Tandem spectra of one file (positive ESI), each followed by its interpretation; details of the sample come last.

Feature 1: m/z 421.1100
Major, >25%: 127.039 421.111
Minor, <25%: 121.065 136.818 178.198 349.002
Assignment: Likely formula C15H26O11 ([M+K]+, ion C15H26KO11+). This ion alone may not settle the call. Retention time: 0.6 min.
Assigned peaks: 121.065 C8H9O+ | 127.039 C6H7O3+ | 421.111 precursor

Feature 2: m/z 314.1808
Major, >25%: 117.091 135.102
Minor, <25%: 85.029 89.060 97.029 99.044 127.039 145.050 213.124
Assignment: Best ion formula, uncertain: C12H28NO8+. Retention time: 0.6 min.
Assigned peaks: 85.029 C4H5O2+ | 89.060 C4H9O2+ | 117.091 C6H13O2+ | 135.102 C6H15O3+ | 145.050 C6H9O4+

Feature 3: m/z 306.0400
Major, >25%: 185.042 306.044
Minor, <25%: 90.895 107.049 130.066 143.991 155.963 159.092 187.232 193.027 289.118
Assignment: Unassigned. Retention time: 0.8 min.

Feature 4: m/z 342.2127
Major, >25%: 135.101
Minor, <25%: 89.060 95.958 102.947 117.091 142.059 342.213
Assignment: Candidate ion formulas, none certain: C14H32NO8+ (score 0.64, explains 76%). If right, neutral C14H28O8, [M+NH4]+. If C14H32NO8+: main product ions: 135.101 C6H15O3+, 117.091 C6H13O2+, 89.060 C4H9O2+. Retention time: 1.0 min.

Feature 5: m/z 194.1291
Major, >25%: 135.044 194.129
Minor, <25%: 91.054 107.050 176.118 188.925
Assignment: Best ion formula, uncertain: C10H16N3O+. This spectrum alone may not be enough to confirm it. Retention time: 0.6 min.

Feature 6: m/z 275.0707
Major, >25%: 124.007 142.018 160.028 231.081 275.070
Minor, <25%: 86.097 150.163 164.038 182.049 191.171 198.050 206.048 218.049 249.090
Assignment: Reads as calcium adduct ion (CaC12H15N2O3+). Retention time: 1.1 min.

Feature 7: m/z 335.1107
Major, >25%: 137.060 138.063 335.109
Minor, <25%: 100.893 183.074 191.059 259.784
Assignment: Best ion formula, uncertain: C12H24KO8+. This ion alone may not settle the call. Retention time: 0.6 min.

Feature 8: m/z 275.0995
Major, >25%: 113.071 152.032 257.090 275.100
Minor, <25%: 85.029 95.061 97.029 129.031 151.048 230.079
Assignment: Best ion formula, uncertain: C12H16N2NaO4+. Retention time: 0.6 min.
Assigned peaks: 85.029 C4H5O2+ | 113.071 C5H9N2O+ | 129.031 C7H6NaO+ | 151.048 C5H8N2NaO2+ | 152.032 C5H7NNaO3+ | 230.079 C11H13NNaO3+ loss of CH3NO | 257.090 C12H14N2NaO3+ loss of H2O | 275.100 precursor
Candidates for C12H16N2O4 [M+Na]+, with the chance of each: NC(CCC(=O)NCc1ccccc1O)C(=O)O (21%) | NC(CCC(=O)NCc1ccc(O)cc1)C(=O)O (10%) | none of these (69%)

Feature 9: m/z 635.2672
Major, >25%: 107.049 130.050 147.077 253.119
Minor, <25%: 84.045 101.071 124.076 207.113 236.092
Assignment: Fragments with one fitting formula: 147.077 C5H11N2O3+, 130.050 C5H8NO3+, 107.049 C7H7O+, 84.045 C4H6NO+. Candidate ion formulas, none certain: C27H43N2O15+ (score 0.17, explains 100%). Retention time: 0.5 min.

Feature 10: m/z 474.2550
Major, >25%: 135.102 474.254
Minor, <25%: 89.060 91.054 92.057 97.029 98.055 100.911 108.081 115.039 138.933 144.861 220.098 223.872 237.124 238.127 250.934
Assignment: Fragments with one fitting formula: 135.102 C6H15O3+, 108.081 C7H10N+, 97.029 C5H5O2+, 91.054 C7H7+, 89.060 C4H9O2+. Retention time: 1.2 min.

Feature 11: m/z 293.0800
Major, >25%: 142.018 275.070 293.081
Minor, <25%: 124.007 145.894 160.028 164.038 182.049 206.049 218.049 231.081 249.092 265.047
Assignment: Reads as calcium adduct ion (CaC12H17N2O4+). Retention time: 1.2 min.

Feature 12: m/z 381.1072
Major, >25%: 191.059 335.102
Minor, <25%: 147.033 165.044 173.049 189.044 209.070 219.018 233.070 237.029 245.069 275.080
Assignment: Likely metal adduct ion. A better scan would help confirm this. Retention time: 0.7 min.

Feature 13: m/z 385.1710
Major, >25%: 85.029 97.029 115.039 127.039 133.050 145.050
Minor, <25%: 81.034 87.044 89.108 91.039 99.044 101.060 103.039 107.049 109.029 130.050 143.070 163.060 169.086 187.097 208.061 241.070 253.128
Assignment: Likely formula C15H28O11 ([M+H]+, ion C15H29O11+). Retention time: 0.5 min.
Assigned peaks: 81.034 C5H5O+ | 85.029 C4H5O2+ | 91.039 C3H7O3+ | 97.029 C5H5O2+ | 107.049 C7H7O+ | 109.029 C6H5O2+ | 115.039 C5H7O3+ | 127.039 C6H7O3+ | 133.050 C5H9O4+ | 145.050 C6H9O4+ | 163.060 C6H11O5+ | 169.086 C9H13O3+ | 187.097 C9H15O4+ | 253.128 C10H21O7+

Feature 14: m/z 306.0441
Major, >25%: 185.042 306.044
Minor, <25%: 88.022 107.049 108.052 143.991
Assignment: Likely CN(C)C(=S)SC1OC(CO)C(O)C(O)C1O (C9H17NO5S2, [M+Na]+). Retention time: 0.6 min.
Assigned peaks: 88.022 C3H6NS+ | 107.049 C7H7O+ | 143.991 C3H7NNaS2+ | 306.044 precursor
Candidates for C9H17NO5S2 [M+Na]+, with the chance of each: CN(C)C(=S)SC1OC(CO)C(O)C(O)C1O (75%) | none of these (25%)

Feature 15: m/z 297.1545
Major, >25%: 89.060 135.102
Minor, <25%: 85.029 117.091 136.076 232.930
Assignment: Best ion formula, uncertain: C12H25O8+. Retention time: 0.6 min.
Assigned peaks: 89.060 C4H9O2+ | 117.091 C6H13O2+ | 135.102 C6H15O3+

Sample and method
Organism or sample type: Cucumis melo
Instrument: Q Exactive
Time: 5 days
Material: root, middle section
Project: bacterized roots
